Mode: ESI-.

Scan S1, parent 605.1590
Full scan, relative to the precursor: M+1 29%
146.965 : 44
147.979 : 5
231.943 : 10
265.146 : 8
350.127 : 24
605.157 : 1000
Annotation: Candidate ion formulas, none certain: C19H35N4O14P2- 0.19. Eluted at 0.3 min. Collision energy 30.

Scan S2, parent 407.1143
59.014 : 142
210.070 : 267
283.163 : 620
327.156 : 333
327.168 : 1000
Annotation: Ion formula probably C20H23O7S-. A better scan would help confirm this. Some main peaks are unassigned, so the spectrum may be mixed. The spectrum may be mixed. Eluted at 0.4 min. Collision energy 30.

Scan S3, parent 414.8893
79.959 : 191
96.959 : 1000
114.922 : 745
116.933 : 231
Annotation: Likely inorganic or metal-containing ion. A better scan would help confirm this. Eluted at 0.4 min. Collision energy 30.

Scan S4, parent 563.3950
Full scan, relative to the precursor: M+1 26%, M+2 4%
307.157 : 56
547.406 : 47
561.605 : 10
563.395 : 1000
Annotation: Ion formula probably C33H55O7-. This ion alone may not settle the call. Eluted at 0.4 min. Collision energy 30.

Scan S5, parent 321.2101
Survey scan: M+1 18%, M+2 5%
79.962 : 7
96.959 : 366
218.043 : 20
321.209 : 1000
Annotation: Likely formula C16H34O4S ([M-H]-, ion C16H33O4S-). Class: Organic sulfuric acids and derivatives. Eluted at 0.4 min. Collision energy 30.
Chance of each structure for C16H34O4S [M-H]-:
  Hexadecyl sulfate, CCCCCCCCCCCCCCCCOS(=O)(=O)O (29%)
  2-hexyldecyl hydrogen sulfate, CCCCCCCCC(CCCCCC)COS(=O)(=O)O (7%)
  hexadecan-8-yl hydrogen sulfate, CCCCCCCCC(CCCCCCC)OS(=O)(=O)O (7%)
  hexadecan-7-yl hydrogen sulfate, CCCCCCCCCC(CCCCCC)OS(=O)(=O)O (6%)
  7-methylpentadecyl hydrogen sulfate, CCCCCCCCC(C)CCCCCCOS(=O)(=O)O (4%)
  none of these (47%)
Peaks:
  96.959: HO4S-
  321.209: C16H33O4S- precursor

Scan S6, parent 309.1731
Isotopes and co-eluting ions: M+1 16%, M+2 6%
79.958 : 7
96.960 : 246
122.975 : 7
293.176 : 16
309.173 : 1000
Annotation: Likely C12-ae1s (tentative), CCCCCCCCCCCCOCCOS(=O)(=O)O or a close isomer (C14H30O5S, [M-H]-). Class: Organic sulfuric acids and derivatives. Eluted at 0.4 min. Collision energy 30.
Chance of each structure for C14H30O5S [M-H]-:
  C12-ae1s (tentative), CCCCCCCCCCCCOCCOS(=O)(=O)O (81%)
  none of these (19%)
Peaks:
  96.960: HO4S-
  309.173: C14H29O5S- precursor

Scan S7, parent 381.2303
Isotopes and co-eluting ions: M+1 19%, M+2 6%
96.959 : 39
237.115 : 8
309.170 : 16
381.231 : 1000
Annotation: Likely formula C18H38O6S ([M-H]-, ion C18H37O6S-). Eluted at 0.4 min. Collision energy 30.
Peaks:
  96.959: HO4S-
  237.115: C10H21O4S-
  381.231: C18H37O6S- precursor

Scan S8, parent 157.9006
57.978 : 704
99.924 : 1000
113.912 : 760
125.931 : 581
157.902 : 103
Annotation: Likely inorganic or metal-containing ion. Eluted at 0.4 min. Collision energy 30.

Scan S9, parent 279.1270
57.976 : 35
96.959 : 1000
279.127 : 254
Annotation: Ion formula probably C12H23O5S-. A better scan would help confirm this. Some main peaks are unassigned, so the spectrum may be mixed. Eluted at 0.4 min. Collision energy 30.

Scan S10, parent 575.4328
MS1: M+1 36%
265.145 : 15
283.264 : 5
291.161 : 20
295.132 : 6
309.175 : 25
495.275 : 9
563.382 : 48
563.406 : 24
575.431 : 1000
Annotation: Ion formula probably C35H59O6-. A better scan would help confirm this. Eluted at 0.4 min. Collision energy 30.

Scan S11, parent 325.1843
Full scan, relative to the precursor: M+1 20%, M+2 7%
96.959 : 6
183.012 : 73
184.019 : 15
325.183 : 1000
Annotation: [M-H]- of C18H30O3S; a weak lead is Dodecylbenzenesulfonic acid, CCCCCCCCCCCCc1ccc(S(=O)(=O)O)cc1 or something close to it. Class: Benzene and substituted derivatives. Eluted at 0.5 min. Collision energy 30.
Chance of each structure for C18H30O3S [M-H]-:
  Dodecylbenzenesulfonic acid, CCCCCCCCCCCCc1ccc(S(=O)(=O)O)cc1 (48%)
  4-dodecan-3-ylbenzenesulfonic acid, CCCCCCCCCC(CC)c1ccc(S(=O)(=O)O)cc1 (11%)
  4-(4,6,8-trimethylnonan-2-yl)benzenesulfonic acid, CC(C)CC(C)CC(C)CC(C)c1ccc(S(=O)(=O)O)cc1 (5%)
  none of these (36%)
Peaks:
  183.012: C8H7O3S-
  184.019: C8H8O3S-•
  325.183: C18H29O3S- precursor

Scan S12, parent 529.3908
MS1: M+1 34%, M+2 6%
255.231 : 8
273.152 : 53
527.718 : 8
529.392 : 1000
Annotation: Ion formula probably C30H57O5S-. Eluted at 0.5 min. Collision energy 30.
Peaks:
  273.152: C14H25O3S-
  529.392: C30H57O5S- precursor

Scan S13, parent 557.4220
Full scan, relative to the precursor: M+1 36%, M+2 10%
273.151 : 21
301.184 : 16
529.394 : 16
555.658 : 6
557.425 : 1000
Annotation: Ion formula probably C35H57O5-. This ion alone may not settle the call. Eluted at 0.5 min. Collision energy 30.

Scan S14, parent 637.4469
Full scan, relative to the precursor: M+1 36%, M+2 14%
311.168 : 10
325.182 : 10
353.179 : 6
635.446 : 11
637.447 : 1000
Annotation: Ion formula probably C40H61O6-. A better scan would help confirm this. Eluted at 0.5 min. Collision energy 30.

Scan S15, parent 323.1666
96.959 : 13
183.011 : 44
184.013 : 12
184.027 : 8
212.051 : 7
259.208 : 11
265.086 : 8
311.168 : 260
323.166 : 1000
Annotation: Ion formula probably C18H27O3S-. A better scan would help confirm this. Eluted at 0.5 min. Collision energy 30.
Chance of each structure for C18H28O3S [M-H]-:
  4-[6-(3-methylcyclopentyl)hexan-3-yl]benzenesulfonic acid, CCC(CCCC1CCC(C)C1)c1ccc(S(=O)(=O)O)cc1 (12%)
  4-[6-(3-methylcyclopentyl)hexan-2-yl]benzenesulfonic acid, CC1CCC(CCCCC(C)c2ccc(S(=O)(=O)O)cc2)C1 (4%)
  4-(7-cyclopentylheptan-2-yl)benzenesulfonic acid, CC(CCCCCC1CCCC1)c1ccc(S(=O)(=O)O)cc1 (4%)
  CCCCCCCC1CCC(C)c2ccc(S(=O)(=O)O)cc21 (3%)
  none of these (77%)
Peaks:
  183.011: C8H7O3S-
  323.166: C18H27O3S- precursor

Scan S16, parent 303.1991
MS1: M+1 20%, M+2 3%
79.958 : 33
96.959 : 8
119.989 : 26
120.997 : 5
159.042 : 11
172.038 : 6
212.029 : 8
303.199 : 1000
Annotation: Ion formula probably C16H31O3S-. This ion alone may not settle the call. Eluted at 0.5 min. Collision energy 30.
Peaks:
  120.997: C3H5O3S-
  303.199: C16H31O3S- precursor

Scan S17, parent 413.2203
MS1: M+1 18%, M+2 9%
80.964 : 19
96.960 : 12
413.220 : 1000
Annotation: Ion formula probably C18H37O8S-. This ion alone may not settle the call. Eluted at 0.5 min. Collision energy 30.

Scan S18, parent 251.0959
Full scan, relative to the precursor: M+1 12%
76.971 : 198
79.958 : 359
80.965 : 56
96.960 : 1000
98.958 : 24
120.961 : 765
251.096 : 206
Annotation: Likely formula C10H20O5S ([M-H]-, ion C10H19O5S-). Class: Organic sulfonic acids and derivatives. A better scan would help confirm this. Eluted at 0.5 min. Collision energy 30.
Chance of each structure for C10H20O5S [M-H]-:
  2-octoxy-2-oxoethanesulfonic acid, CCCCCCCCOC(=O)CS(=O)(=O)O (42%)
  2-(6-methylheptoxy)-2-oxoethanesulfonic acid, CC(C)CCCCCOC(=O)CS(=O)(=O)O (5%)
  CCCCC(CC)COC(=O)CS(=O)(=O)O (in silico) (5%)
  none of these (48%)
Peaks:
  76.971: CHO2S-
  80.965: HO3S-
  96.960: HO4S-
  120.961: C2HO4S-
  251.096: C10H19O5S- precursor

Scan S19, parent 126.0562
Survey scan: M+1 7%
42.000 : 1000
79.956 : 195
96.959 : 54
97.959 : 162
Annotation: Ion formula C6H8NO2-; adduct and structure open. A better scan would help confirm this. Eluted at 0.5 min. Collision energy 30.

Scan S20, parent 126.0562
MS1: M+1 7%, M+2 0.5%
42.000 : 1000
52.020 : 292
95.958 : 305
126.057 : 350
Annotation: Ion formula C6H8NO2-; adduct and structure open. A better scan would help confirm this. Eluted at 0.5 min. Collision energy 30.

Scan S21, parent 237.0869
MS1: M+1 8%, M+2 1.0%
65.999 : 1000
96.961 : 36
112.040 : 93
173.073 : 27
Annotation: Ion formula C11H13N2O4-; adduct and structure open. A better scan would help confirm this. Eluted at 0.5 min. Collision energy 30.
Peaks:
  65.999: C3NO-
  112.040: C5H6NO2-

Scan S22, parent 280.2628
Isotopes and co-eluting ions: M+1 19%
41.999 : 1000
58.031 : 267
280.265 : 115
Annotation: Ion formula probably C18H34NO-. Eluted at 0.6 min. Collision energy 30.
Peaks:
  41.999: CNO-
  58.031: C2H4NO-
  280.265: C18H34NO- precursor

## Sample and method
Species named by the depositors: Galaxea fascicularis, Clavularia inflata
Acquired on: ABI Sciex 6600 TripleTOF
Sample: treatment: control (27 °C); material: whole coral holobiont; method: HILIC, negative mode; time: 72 h; chromatography: HILIC; ACQUITY UPLC BEH Amide (100 x 2.1mm,1.7um)
Data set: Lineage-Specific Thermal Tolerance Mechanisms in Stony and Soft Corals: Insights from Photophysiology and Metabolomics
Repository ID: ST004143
